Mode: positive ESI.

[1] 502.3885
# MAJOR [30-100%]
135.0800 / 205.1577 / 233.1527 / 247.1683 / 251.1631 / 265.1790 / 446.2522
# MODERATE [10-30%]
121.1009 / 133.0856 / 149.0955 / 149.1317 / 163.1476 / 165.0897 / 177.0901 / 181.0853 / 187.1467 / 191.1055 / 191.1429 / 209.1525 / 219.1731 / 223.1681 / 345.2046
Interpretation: Tentative formulas, best first: C31H52NO4+ 0.74. Fragments with one fitting formula: 163.1476 C12H19+, 149.1317 C11H17+, 121.1009 C9H13+. Retention time: 2253 s.

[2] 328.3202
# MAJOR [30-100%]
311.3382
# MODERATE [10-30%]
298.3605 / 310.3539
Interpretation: Composition C20H42NO2+; not identified further. Some main peaks are unassigned, so the spectrum may be mixed. Retention time: 2285 s.

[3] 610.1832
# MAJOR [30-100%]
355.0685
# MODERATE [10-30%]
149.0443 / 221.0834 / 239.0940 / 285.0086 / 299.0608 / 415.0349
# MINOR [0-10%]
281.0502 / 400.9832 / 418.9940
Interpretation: Likely siloxane background ion. Retention time: 2250 s.

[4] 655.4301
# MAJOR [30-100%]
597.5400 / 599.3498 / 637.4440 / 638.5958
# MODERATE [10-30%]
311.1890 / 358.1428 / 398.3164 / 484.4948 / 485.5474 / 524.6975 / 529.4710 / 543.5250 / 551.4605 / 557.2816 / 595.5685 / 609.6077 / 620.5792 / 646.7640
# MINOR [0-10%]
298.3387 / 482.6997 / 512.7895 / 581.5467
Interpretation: Best ion formula, uncertain: C38H59N2O7+. Another ion of the same compound would help confirm this. Some main peaks are unassigned, so the spectrum may be mixed. Retention time: 2274 s.

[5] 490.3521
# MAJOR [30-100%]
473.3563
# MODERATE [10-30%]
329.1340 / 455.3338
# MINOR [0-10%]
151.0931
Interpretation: Best ion formula, uncertain: C29H48NO5+. Some main peaks are unassigned, so the spectrum may be mixed. Retention time: 2258 s.

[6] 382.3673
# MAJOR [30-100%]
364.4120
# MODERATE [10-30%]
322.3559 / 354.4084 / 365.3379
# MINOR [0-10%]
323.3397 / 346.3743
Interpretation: Best ion formula, uncertain: C24H48NO2+. Some main peaks are unassigned, so the spectrum may be mixed. Retention time: 2315 s.

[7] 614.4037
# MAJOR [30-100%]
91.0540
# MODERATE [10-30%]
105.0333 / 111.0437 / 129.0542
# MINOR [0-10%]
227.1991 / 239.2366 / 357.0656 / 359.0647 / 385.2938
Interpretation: Likely formula C36H52O7 ([M+NH4]+, ion C36H56NO7+). Retention time: 2283 s.
Chance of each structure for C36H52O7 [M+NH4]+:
- CCCCCCCCCCCCCCCC(=O)OCC(O)C1OC(c2ccccc2)OC2COC(c3ccccc3)OC21 18%
- CC(C)CCCCCCCCCCCCC(=O)OCC(O)C1OC(c2ccccc2)OC2COC(c3ccccc3)OC21 10%
- other 72%

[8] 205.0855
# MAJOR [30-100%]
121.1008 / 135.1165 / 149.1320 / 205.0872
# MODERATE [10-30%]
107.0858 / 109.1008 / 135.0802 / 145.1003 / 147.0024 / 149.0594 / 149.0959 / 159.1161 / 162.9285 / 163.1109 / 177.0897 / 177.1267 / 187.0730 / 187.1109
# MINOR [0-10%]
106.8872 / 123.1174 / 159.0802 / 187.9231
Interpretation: Composition C12H13O3+; not identified further. This scan alone may not settle the call. Retention time: 2242 s.

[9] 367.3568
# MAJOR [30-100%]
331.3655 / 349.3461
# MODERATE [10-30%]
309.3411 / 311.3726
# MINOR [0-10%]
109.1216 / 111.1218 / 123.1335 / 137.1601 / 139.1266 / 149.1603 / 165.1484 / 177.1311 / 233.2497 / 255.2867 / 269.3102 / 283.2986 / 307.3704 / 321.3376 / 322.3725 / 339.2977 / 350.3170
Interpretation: Likely the lipid FA 24:1 (C24H46O2, [M+H]+). Retention time: 2304 s.

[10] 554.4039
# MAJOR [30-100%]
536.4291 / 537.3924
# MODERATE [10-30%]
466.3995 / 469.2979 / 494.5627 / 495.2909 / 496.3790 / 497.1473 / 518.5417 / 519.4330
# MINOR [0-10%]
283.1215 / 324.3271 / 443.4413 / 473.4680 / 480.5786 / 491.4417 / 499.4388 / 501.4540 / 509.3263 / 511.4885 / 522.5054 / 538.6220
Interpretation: Best ion formula, uncertain: C31H56NO7+. Retention time: 2228 s.

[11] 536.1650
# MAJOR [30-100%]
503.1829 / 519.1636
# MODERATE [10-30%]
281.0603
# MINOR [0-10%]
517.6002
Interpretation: Likely siloxane background ion. This scan alone may not settle the call. Retention time: 2214 s.

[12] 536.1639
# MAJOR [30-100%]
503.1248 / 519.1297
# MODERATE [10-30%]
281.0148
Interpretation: Likely siloxane background ion. This scan alone may not settle the call. Retention time: 2281 s.

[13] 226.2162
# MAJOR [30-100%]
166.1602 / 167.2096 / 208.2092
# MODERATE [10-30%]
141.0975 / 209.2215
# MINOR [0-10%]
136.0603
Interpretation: Best ion formula, uncertain: C14H28NO+. Some main peaks are unassigned, so the spectrum may be mixed. Retention time: 2235 s.

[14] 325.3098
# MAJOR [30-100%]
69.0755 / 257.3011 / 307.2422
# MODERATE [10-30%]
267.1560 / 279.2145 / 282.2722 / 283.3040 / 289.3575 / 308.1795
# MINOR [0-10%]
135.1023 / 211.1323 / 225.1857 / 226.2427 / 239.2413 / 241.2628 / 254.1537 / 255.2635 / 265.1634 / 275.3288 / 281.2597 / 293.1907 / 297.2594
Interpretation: Best ion formula, uncertain: C21H41O2+. This scan alone may not settle the call. Retention time: 2244 s.

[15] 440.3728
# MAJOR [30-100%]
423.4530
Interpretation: Best ion formula, uncertain: C26H50NO4+. This scan alone may not settle the call. Some main peaks are unassigned, so the spectrum may be mixed. Retention time: 2238 s.

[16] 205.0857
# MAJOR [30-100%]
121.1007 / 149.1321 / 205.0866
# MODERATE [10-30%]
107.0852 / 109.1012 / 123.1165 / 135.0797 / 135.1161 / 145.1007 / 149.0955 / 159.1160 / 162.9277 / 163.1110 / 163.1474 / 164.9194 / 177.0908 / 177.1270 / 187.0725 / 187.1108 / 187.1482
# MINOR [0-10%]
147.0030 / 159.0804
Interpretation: Peaks explained: 135.0797 C9H11O+, 121.1007 C9H13+, 107.0852 C8H11+. Composition C12H13O3+; not identified further. Retention time: 2308 s.

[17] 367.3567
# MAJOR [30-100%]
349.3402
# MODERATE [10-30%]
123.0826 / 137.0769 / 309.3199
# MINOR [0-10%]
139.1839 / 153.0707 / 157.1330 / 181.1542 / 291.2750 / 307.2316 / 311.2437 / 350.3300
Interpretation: Best ion formula, uncertain: C24H47O2+. Some main peaks are unassigned, so the spectrum may be mixed. Retention time: 2237 s.

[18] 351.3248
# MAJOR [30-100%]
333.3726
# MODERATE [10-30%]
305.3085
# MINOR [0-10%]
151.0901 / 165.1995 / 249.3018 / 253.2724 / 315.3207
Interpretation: Composition C23H43O2+; not identified further. This scan alone may not settle the call. Some main peaks are unassigned, so the spectrum may be mixed. Retention time: 2303 s.

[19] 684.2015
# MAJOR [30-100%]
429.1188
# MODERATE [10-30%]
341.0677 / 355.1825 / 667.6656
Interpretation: Likely siloxane background ion. This scan alone may not settle the call. Retention time: 2278 s.

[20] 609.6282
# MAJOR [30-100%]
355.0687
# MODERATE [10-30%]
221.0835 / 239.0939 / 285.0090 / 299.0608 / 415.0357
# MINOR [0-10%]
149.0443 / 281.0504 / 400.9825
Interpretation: Likely siloxane background ion. Retention time: 2255 s.

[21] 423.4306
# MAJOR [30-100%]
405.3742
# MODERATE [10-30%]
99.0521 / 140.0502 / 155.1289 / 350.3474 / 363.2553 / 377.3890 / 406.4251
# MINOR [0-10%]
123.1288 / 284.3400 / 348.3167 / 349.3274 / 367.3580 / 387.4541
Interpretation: Best ion formula, uncertain: C27H55N2O+. This scan alone may not settle the call. Some main peaks are unassigned, so the spectrum may be mixed. Retention time: 2226 s.

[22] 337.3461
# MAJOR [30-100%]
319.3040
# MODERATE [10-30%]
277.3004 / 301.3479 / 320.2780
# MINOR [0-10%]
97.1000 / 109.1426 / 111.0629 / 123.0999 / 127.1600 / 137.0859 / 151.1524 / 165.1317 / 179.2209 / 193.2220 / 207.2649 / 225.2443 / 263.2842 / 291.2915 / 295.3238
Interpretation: Composition C23H45O+; not identified further. This scan alone may not settle the call. Some main peaks are unassigned, so the spectrum may be mixed. Retention time: 2211 s.

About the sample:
Species: Homo sapiens
Instrument: LTQ Orbitrap Velos
Material: primary lung fibroblasts
Method: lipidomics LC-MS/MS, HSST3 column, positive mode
Time: 0 h
Treatment: mock infection (control)
Project: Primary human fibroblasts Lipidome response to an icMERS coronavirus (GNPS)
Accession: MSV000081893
